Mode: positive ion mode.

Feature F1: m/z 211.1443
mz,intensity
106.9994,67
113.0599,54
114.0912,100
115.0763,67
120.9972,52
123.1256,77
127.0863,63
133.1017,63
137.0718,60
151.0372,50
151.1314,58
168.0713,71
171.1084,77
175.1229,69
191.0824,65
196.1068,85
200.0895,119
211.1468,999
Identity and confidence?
Precursor loses 2 H2O to 175.1229. Fragments with one fitting formula: 133.1017 C10H13+, 115.0763 C6H11O2+. RT 5.3 min.

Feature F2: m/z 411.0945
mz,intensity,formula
95.0849,5,C7H11+
101.0580,6,
128.0882,5,C7H11FN+
150.0462,6,
177.1079,6,
197.0786,6,
223.0408,22,
224.0420,6,
224.0758,5,
225.0405,7,
226.0605,5,
297.0359,6,
369.0254,5,
411.0949,999,C20H15F3N2NaO3+ (precursor)
Annotation?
Ion formula probably C20H15F3N2NaO3+. This ion alone may not settle the call. RT 5.5 min.

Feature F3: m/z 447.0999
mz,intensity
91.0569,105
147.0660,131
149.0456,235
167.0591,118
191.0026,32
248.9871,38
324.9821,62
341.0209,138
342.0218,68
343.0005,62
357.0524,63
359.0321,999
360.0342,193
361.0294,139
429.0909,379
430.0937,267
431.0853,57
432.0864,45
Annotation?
Likely siloxane background ion. RT 5.3 min.

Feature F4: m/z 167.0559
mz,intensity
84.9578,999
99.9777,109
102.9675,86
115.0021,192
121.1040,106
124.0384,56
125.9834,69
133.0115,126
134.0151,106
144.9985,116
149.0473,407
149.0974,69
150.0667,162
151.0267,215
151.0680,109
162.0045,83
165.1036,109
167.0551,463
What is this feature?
Likely siloxane background ion. A better scan would help confirm this. RT 5.5 min.

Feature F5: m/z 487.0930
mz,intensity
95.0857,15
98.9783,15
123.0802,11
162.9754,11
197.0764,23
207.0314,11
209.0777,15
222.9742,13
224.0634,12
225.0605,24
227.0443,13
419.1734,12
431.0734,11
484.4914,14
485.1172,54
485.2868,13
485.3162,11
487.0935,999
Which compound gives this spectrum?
Fragments with one fitting formula: 95.0857 C7H11+. RT 5.2 min.

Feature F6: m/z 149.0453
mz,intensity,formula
75.0282,58,
103.0552,23,
106.8702,13,
115.0045,42,
116.0036,15,
116.9941,14,
117.0401,37,
125.9880,19,
133.0141,426,C4H5O5+ loss of CH4
134.0154,49,
149.0454,999,C5H9O5+ (precursor)
Annotation?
Ion formula C5H9O5+; adduct and structure open. A better scan would help confirm this. RT 5.5 min.

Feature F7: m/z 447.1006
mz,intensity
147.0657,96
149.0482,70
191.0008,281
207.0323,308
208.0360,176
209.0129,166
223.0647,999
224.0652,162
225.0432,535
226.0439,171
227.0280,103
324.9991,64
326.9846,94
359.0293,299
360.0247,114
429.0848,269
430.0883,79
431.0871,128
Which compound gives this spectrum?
Likely siloxane background ion. RT 5.2 min.

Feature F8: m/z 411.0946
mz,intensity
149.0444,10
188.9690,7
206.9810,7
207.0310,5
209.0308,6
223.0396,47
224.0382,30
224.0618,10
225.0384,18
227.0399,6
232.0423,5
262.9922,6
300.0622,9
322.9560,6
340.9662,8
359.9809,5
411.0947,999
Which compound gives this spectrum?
Likely metal adduct ion. RT 5.5 min.

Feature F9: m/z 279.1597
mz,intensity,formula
114.9502,64,
121.0139,71,
125.0609,64,C7H9O2+ loss of C9H14O2
130.9849,48,
149.0243,999,C8H5O3+ loss of C8H18O
150.0132,54,
150.0302,143,
167.0338,112,C8H7O4+ loss of C8H16
191.0049,109,
191.1824,61,
195.0362,53,
202.9957,75,
205.0166,127,
223.0219,126,
239.1247,55,
265.0244,68,
266.0207,72,
267.0005,115,
What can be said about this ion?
Likely formula C16H22O4 ([M+H]+, ion C16H23O4+). Likely class: Benzene and substituted derivatives. RT 5.4 min.
Candidates for C16H22O4 [M+H]+, with the chance of each: Diisobutyl phthalate, CC(C)COC(=O)c1ccccc1C(=O)OCC(C)C, p=6%; Dibutyl phthalate, CCCCOC(=O)c1ccccc1C(=O)OCCCC, p=4%; other, p=90%

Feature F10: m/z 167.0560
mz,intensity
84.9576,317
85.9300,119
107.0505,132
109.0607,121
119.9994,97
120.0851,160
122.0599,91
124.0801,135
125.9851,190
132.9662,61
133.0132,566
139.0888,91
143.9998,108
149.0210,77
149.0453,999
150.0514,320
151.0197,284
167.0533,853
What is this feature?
Likely siloxane background ion. A better scan would help confirm this. RT 5.4 min.

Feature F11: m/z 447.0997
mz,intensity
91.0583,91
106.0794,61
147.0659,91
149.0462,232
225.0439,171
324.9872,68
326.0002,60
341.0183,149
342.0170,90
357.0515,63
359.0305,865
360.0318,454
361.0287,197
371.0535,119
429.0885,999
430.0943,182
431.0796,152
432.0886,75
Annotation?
Likely siloxane background ion. RT 5.3 min.

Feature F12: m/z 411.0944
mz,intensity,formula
95.0477,13,C4H8NaO+
121.0642,23,C8H9O+
131.0213,18,C5H4N2NaO+
163.0014,14,C6H2F3O2+
187.9829,22,
205.0328,18,
212.0134,14,
223.0102,15,
227.0394,23,
243.0551,16,
260.8510,15,
261.0583,14,
265.1151,14,
267.1535,18,
283.0023,14,
321.9795,15,
409.2802,17,
411.0943,999,C20H15F3N2NaO3+ (precursor)
What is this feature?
Ion formula probably C20H15F3N2NaO3+. This ion alone may not settle the call. RT 5.4 min.

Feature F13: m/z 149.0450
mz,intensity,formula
75.0262,51,
115.0036,49,C4H3O4+ loss of CH6O
133.0136,529,C4H5O5+ loss of CH4
134.0143,60,
135.0103,30,
149.0454,999,C5H9O5+ (precursor)
Identity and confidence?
Ion formula probably C5H9O5+. A better scan would help confirm this. RT 5.4 min.

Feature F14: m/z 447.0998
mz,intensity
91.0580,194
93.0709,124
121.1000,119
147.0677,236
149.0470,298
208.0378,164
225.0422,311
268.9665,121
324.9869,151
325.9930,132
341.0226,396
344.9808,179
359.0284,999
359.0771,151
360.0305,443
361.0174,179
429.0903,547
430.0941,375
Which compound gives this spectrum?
Likely siloxane background ion. A better scan would help confirm this. RT 5.4 min.

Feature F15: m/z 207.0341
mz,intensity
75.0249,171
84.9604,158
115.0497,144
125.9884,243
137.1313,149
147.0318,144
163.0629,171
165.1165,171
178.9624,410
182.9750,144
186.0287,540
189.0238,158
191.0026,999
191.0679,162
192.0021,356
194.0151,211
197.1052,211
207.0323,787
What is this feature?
Precursor loses H2O to 189.0238. RT 5.3 min.

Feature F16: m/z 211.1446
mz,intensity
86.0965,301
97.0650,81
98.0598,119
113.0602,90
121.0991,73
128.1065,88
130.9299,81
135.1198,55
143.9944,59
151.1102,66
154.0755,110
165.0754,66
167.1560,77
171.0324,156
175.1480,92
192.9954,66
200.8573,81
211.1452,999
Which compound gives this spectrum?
Likely formula C11H18N2O2 ([M+H]+, ion C11H19N2O2+). RT 5.4 min.

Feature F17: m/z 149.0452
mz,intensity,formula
75.0254,78,
89.0406,24,
116.0063,34,
133.0135,612,C4H5O5+ loss of CH4
134.0121,78,
135.0101,34,
149.0457,999,C5H9O5+ (precursor)
What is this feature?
Ion formula C5H9O5+; adduct and structure open. A better scan would help confirm this. RT 5.5 min.

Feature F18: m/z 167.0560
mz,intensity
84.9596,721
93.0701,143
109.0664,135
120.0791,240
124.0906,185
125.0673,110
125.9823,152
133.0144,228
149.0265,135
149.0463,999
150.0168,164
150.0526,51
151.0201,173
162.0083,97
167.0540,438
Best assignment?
Likely siloxane background ion. A better scan would help confirm this. RT 5.5 min.

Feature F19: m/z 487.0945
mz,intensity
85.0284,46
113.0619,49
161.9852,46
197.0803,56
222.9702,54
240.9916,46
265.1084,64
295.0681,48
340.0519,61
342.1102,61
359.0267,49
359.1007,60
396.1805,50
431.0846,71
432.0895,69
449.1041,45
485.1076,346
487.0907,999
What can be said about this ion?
Fragments with one fitting formula: 85.0284 C4H5O2+. RT 5.3 min.

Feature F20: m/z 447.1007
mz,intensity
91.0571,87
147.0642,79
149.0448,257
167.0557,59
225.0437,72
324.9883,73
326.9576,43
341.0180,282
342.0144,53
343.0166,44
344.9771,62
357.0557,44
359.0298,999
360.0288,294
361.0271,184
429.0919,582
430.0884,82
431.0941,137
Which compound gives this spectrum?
Likely siloxane background ion. RT 5.3 min.

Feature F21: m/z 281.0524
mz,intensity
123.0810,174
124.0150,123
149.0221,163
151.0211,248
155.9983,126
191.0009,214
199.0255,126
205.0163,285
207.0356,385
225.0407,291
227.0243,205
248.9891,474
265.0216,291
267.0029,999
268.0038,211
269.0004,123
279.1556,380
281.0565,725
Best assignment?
Unknown. RT 5.5 min.

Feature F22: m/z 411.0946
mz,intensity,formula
223.0394,36,
224.0408,13,
225.0413,8,
225.0611,8,C9H9F3N2Na+ loss of C11H6O3
411.0946,999,C20H15F3N2NaO3+ (precursor)
Annotation?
Ion formula probably C20H15F3N2NaO3+. This ion alone may not settle the call. RT 5.5 min.

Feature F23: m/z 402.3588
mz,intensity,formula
114.9519,46,
115.0778,53,
129.0462,52,
130.9853,44,
132.8918,43,
193.1235,45,C12H17O2+
205.0050,45,
211.0765,44,
224.9910,65,
236.1362,44,
255.1226,63,
263.1476,55,
283.2640,999,C18H35O2+ loss of C5H13NO2
284.2645,100,
285.2694,44,
318.1865,46,
363.0534,54,
402.3581,496,C23H48NO4+ (precursor)
Annotation?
Ion formula probably C23H48NO4+. RT 5.2 min.

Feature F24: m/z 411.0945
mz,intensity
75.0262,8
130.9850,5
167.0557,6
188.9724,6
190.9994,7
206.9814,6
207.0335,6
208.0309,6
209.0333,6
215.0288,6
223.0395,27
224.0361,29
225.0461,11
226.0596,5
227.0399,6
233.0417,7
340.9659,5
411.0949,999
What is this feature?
Likely metal adduct ion. RT 5.4 min.

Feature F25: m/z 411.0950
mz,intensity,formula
223.0376,22,
224.0377,21,
225.0621,8,C9H9F3N2Na+ loss of C11H6O3
411.0953,999,C20H15F3N2NaO3+ (precursor)
What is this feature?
Ion formula probably C20H15F3N2NaO3+. This ion alone may not settle the call. RT 5.5 min.

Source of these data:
Instrument: maXis
Method: maXis
Run type: blank
Title: UCSF E lenta cultures of 30 isolates
Tags: culture
